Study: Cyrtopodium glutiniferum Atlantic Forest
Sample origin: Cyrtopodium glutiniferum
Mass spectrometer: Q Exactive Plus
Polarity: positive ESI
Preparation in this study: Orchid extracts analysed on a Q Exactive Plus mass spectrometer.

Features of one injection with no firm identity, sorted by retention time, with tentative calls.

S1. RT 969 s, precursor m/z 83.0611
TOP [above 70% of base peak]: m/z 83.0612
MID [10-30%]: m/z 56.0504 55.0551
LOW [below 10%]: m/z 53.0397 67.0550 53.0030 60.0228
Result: Losses from the precursor: HCN to 56.0504. Ion formula probably C4H7N2+.
Chance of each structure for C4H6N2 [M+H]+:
Fomepizole, Cc1cn[nH]c1: 0.09
4-methylimidazole, Cc1cnc[nH]1: 0.07
1-Methylimidazole, Cn1ccnc1: 0.05
2-Methylimidazole, Cc1ncc[nH]1: 0.04
something else: 0.75

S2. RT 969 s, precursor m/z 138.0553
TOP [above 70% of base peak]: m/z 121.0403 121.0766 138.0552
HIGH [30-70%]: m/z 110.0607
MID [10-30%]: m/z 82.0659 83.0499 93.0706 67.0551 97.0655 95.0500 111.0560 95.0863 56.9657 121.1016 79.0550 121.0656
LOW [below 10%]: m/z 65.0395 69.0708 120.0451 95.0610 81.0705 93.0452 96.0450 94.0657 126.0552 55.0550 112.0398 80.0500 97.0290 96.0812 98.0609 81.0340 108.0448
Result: Losses from the precursor: CO to 110.0607, HNCO to 95.0500. Main product ions: 110.0607 C6H8NO+, 95.0500 C6H7O+, 83.0499 C5H7O+, 82.0659 C5H8N+, 79.0550 C6H7+, 67.0551 C5H7+. Ion formula probably C7H8NO2+. Some main peaks are unassigned, so the spectrum may be mixed.

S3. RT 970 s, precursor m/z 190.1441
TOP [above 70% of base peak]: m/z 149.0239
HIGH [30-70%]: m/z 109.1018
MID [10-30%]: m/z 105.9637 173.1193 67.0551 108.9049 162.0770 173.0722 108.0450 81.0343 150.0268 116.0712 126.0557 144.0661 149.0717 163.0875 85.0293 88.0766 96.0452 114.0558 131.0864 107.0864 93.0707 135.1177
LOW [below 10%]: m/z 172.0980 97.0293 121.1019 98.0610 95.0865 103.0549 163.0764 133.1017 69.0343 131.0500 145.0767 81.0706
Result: Losses from the precursor: NH3 to 173.1193. Fragment formulas: 109.1018 C8H13+, 67.0551 C5H7+. Composition C9H20NO3+; not identified further. Some main peaks are unassigned, so the spectrum may be mixed.

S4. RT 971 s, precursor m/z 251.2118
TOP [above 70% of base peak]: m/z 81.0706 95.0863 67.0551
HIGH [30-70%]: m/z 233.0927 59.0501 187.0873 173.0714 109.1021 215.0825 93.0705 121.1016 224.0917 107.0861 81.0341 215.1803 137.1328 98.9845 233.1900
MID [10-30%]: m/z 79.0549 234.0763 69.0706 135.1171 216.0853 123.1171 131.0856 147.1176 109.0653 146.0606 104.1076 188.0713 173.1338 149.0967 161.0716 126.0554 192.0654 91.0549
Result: By mass alone: 121.1016 C9H13+, 109.1021 C8H13+, 107.0861 C8H11+, 95.0863 C7H11+, 93.0705 C7H9+, 81.0706 C6H9+, 81.0341 C5H5O+, 67.0551 C5H7+. Candidate ion formulas, none certain: C15H27N2O+, score 0.24. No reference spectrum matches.

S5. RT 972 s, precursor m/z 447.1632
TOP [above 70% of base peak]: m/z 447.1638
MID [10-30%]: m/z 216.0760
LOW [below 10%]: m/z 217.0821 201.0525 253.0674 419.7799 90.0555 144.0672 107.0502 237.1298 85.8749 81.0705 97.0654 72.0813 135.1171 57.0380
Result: Fragments: 201.0525 C10H10NaO3+, 107.0502 C7H7O+. Ion formula probably C21H28NaO9+.

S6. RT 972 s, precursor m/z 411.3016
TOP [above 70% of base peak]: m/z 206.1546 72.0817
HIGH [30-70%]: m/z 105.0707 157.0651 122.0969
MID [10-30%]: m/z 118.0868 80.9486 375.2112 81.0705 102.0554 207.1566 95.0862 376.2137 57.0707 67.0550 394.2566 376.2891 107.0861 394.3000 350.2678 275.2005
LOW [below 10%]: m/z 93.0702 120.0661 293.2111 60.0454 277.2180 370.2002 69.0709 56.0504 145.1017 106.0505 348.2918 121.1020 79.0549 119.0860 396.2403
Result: Assigned ions: 206.1546 C13H20NO+, 105.0707 C8H9+, 72.0817 C4H10N+. Ion formula probably C26H39N2O2+.

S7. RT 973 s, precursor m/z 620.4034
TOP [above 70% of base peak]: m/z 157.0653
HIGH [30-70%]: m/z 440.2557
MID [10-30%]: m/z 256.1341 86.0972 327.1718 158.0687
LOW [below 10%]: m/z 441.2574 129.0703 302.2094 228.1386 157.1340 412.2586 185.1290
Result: By mass alone: 157.1340 C8H17N2O+, 157.0653 C11H9O+, 129.0703 C10H9+, 86.0972 C5H12N+. Commonly read as 86.0972 (leucine or isoleucine immonium), though other structures fit. No confident formula. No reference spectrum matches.

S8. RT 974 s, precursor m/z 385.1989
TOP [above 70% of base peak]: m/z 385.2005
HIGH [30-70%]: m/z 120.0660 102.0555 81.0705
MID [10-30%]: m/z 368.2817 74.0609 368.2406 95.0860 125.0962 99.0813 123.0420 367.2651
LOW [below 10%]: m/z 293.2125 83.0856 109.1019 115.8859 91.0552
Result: Ion formula probably C21H30NaO5+. This spectrum alone may not be enough to confirm it.

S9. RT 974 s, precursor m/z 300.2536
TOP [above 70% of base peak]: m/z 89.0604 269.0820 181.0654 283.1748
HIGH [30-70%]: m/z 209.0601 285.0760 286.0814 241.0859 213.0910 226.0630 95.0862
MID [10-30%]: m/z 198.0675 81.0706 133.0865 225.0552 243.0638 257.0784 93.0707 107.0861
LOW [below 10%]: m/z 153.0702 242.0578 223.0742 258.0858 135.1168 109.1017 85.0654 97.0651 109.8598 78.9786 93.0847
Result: Ion formula probably C17H34NO3+. This spectrum alone may not be enough to confirm it. Some main peaks are unassigned, so the spectrum may be mixed.

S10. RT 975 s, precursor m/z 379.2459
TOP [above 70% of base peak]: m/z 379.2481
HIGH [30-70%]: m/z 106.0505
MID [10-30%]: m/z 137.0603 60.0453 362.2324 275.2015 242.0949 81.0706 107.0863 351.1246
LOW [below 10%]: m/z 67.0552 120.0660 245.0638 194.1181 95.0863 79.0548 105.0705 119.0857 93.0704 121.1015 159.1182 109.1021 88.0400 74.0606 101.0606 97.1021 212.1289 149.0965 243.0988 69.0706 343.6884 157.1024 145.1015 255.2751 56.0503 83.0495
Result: By mass alone: 120.0660 C4H10NO3+, 119.0857 C9H11+, 107.0863 C8H11+, 106.0505 C3H8NO3+, 105.0705 C8H9+, 95.0863 C7H11+, 81.0706 C6H9+, 79.0548 C6H7+. No confident formula. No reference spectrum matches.

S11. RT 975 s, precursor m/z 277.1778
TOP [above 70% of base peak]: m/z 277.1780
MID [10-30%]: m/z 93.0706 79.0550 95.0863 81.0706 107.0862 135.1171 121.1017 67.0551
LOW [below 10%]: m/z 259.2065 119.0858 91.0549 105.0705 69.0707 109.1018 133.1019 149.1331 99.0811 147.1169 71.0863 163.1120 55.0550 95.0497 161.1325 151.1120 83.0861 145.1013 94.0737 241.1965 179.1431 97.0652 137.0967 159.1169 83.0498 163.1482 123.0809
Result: Ion formula probably C15H26NaO3+. This scan alone may not settle the call.

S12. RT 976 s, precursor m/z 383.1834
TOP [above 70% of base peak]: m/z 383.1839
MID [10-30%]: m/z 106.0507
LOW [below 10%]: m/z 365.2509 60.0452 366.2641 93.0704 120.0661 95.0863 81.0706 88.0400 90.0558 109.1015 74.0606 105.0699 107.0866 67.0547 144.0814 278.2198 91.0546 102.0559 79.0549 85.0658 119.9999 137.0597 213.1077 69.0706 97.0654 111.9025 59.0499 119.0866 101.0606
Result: By mass alone: 120.0661 C4H10NO3+, 106.0507 C3H8NO3+, 95.0863 C7H11+, 93.0704 C7H9+, 90.0558 C3H8NO2+, 88.0400 C3H6NO2+, 81.0706 C6H9+, 60.0452 C2H6NO+. No confident formula. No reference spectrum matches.

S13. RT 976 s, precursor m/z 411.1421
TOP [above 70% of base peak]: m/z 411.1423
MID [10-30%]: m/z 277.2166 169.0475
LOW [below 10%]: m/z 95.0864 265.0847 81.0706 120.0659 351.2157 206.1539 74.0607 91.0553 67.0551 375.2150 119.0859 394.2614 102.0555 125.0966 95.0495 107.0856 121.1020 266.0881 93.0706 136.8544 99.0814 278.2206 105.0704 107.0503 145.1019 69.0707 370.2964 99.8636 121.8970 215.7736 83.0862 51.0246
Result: Losses from the precursor: C6H10O4 to 265.0847. Fragments: 169.0475 C6H10NaO4+, 95.0864 C7H11+. Ion C21H24NaO7+, likely [M+Na]+ of C21H24O7; structure open.

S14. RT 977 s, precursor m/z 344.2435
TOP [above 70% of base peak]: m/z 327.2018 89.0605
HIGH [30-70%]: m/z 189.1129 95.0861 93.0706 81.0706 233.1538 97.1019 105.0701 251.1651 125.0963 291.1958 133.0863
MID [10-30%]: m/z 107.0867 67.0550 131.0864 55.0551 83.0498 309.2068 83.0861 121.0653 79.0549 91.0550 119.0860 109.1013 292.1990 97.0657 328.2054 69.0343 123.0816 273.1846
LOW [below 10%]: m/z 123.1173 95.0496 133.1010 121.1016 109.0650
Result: Losses from the precursor: H2O + NH3 to 309.2068. Assigned ions: 189.1129 C9H17O4+, 95.0861 C7H11+, 93.0706 C7H9+, 81.0706 C6H9+. Ion C18H34NO5+, likely [M+NH4]+ of C18H30O5; structure open.

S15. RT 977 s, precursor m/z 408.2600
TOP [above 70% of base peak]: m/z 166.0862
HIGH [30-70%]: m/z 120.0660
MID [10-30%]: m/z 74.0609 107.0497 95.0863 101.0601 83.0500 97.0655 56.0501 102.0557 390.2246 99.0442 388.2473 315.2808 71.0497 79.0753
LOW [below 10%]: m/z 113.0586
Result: By mass alone: 120.0660 C4H10NO3+, 107.0497 C7H7O+, 101.0601 C5H9O2+, 97.0655 C6H9O+, 95.0863 C7H11+, 83.0500 C5H7O+, 74.0609 C3H8NO+, 56.0501 C3H6N+. No confident formula. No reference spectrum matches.

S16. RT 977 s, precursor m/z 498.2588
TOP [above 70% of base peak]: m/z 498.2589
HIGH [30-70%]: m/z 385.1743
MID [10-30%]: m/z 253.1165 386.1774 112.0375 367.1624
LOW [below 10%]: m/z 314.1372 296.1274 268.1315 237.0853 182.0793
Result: Fragments: 385.1743 C19H26N2NaO5+, 253.1165 C10H18N2NaO4+. Ion C25H37N3NaO6+, likely [M+Na]+ of C25H37N3O6; structure open.
